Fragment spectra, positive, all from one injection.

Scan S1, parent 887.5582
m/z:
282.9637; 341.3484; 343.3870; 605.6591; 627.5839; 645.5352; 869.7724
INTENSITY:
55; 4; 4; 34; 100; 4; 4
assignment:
-; -; -; -; C46H75+; C41H74O3P+; -
Assignment: Tentatively the lipid PI 38:4 (C47H83O13P, [M+H]+). This scan alone may not settle the call. Confidence 0.60. It comes off at 78.3 min.

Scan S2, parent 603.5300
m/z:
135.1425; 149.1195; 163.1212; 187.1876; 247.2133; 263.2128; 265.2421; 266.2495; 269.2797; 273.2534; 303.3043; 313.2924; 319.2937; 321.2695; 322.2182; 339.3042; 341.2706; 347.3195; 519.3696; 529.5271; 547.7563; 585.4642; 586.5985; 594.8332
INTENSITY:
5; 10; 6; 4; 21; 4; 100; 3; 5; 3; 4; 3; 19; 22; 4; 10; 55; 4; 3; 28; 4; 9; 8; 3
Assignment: Ion formula C39H71O4+; adduct and structure open. This scan alone may not settle the call. Some main peaks are unassigned, so the spectrum may be mixed. It comes off at 79.0 min.

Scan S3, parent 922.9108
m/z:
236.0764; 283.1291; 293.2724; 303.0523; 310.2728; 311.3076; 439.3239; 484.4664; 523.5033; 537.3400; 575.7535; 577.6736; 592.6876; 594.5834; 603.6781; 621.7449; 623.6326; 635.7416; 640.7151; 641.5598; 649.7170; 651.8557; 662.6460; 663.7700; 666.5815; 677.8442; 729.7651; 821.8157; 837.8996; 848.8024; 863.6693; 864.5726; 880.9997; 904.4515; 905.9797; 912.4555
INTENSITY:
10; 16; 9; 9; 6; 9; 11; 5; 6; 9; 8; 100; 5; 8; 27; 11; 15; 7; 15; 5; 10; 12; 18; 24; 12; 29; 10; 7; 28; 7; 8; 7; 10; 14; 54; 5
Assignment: Tentative composition C59H120NO5+. This scan alone may not settle the call. It comes off at 78.1 min.

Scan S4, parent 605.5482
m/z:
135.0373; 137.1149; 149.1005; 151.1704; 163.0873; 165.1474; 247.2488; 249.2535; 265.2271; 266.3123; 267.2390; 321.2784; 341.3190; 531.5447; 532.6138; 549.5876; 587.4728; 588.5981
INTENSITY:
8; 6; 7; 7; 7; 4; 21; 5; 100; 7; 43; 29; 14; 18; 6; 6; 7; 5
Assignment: Tentative composition C39H73O4+. This scan alone may not settle the call. It comes off at 78.9 min.

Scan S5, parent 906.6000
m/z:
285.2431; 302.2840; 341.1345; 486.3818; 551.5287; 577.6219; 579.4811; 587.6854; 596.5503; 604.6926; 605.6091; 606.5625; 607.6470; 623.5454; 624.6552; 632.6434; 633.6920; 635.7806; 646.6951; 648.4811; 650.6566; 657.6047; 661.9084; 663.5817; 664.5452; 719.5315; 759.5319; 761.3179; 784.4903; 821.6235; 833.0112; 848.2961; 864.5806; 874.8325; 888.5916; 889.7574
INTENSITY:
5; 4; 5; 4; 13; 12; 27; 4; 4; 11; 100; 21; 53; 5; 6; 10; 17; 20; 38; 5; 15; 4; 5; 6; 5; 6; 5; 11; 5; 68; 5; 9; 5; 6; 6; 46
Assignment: Tentative composition C47H89NO13P+. Another ion of the same compound would help confirm this. It comes off at 78.4 min.

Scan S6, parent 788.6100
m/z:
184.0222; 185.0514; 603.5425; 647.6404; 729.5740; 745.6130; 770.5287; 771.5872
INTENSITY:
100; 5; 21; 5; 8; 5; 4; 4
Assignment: Tentative composition C44H87NO8P+. This scan alone may not settle the call. It comes off at 77.2 min.

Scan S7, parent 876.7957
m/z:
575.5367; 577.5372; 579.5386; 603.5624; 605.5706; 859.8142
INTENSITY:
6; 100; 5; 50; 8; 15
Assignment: Ion formula C55H106NO6+; adduct and structure open. This scan alone may not settle the call. It comes off at 78.5 min.

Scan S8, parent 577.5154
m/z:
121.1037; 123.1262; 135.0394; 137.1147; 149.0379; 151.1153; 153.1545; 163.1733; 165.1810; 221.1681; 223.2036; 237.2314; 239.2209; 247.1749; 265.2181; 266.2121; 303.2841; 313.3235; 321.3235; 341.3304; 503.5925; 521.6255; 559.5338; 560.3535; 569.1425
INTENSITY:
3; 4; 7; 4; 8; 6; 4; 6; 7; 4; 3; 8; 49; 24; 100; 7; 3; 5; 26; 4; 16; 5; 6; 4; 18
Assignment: Ion formula C37H69O4+; adduct and structure open. This scan alone may not settle the call. It comes off at 78.4 min.

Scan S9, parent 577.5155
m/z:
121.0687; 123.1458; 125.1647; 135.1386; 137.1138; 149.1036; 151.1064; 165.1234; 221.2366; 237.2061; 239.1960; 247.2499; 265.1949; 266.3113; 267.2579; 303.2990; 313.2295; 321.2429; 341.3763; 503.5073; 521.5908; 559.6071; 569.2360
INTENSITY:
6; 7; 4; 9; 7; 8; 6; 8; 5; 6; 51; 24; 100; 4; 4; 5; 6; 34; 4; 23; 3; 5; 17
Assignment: Ion formula C37H69O4+; adduct and structure open. This scan alone may not settle the call. It comes off at 77.4 min.

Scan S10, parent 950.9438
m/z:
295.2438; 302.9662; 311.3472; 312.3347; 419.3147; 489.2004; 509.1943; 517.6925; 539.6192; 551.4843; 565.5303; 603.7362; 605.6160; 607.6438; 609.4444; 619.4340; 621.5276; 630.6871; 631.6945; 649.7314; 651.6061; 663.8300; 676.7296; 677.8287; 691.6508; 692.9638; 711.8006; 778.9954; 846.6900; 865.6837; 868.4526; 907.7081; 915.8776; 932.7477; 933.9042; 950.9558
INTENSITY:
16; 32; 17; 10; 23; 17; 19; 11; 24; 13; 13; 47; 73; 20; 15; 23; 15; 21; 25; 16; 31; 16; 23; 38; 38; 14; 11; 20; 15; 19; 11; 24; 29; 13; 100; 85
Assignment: Tentative composition C61H124NO5+. This scan alone may not settle the call. It comes off at 79.0 min.

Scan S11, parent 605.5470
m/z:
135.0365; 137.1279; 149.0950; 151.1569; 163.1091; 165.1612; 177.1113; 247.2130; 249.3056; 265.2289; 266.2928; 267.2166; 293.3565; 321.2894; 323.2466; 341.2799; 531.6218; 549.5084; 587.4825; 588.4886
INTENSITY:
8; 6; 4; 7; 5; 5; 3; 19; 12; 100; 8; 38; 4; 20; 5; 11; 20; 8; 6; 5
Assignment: Ion formula C39H73O4+; adduct and structure open. This scan alone may not settle the call. Some main peaks are unassigned, so the spectrum may be mixed. It comes off at 77.9 min.

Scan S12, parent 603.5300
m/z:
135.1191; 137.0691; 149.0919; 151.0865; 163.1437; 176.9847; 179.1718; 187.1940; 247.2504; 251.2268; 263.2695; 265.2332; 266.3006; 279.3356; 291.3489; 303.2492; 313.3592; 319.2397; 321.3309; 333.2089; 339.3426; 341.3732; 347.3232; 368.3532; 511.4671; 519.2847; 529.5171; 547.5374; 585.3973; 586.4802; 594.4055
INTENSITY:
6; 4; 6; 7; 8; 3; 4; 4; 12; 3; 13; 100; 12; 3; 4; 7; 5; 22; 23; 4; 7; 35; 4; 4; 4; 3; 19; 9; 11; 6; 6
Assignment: Tentative composition C39H71O4+. This scan alone may not settle the call. It comes off at 78.0 min.

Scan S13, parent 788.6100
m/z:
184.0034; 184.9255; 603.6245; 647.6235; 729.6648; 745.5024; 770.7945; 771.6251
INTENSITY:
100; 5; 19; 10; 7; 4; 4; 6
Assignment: Tentative composition C44H87NO8P+. This scan alone may not settle the call. It comes off at 78.3 min.

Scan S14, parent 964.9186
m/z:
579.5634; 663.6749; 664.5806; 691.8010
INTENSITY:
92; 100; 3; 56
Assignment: Tentative composition C61H122NO6+. This scan alone may not settle the call. It comes off at 77.3 min.

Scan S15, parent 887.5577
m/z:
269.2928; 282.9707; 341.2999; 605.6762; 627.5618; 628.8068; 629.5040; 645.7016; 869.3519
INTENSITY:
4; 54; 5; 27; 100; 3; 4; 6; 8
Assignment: Likely formula C45H85O13P ([M+Na]+, ion C45H85NaO13P+). Likely class: Glycerophospholipids. This scan alone may not settle the call. Confidence 0.93. It comes off at 77.2 min.

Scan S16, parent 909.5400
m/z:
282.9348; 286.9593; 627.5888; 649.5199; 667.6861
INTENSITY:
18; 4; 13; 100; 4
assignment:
-; -; C39H79O5+; C36H73O9+; -
Assignment: Tentative composition C47H83NaO13P+. Confidence 0.63. It comes off at 78.9 min.

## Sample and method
Sample origin: Homo sapiens
Acquired on: LTQ Orbitrap Velos
Preparation in this study: Lipids extracted from infected cells; LC-MS on LTQ Orbitrap Velos in positive ionization mode.
Sample: method: lipidomics, positive ionization, LTQ Orbitrap Velos; time: 24 h post-infection; treatment: icSARS-CoV infection; dose: MOI 5; material: cells; strain: 2B4
Project: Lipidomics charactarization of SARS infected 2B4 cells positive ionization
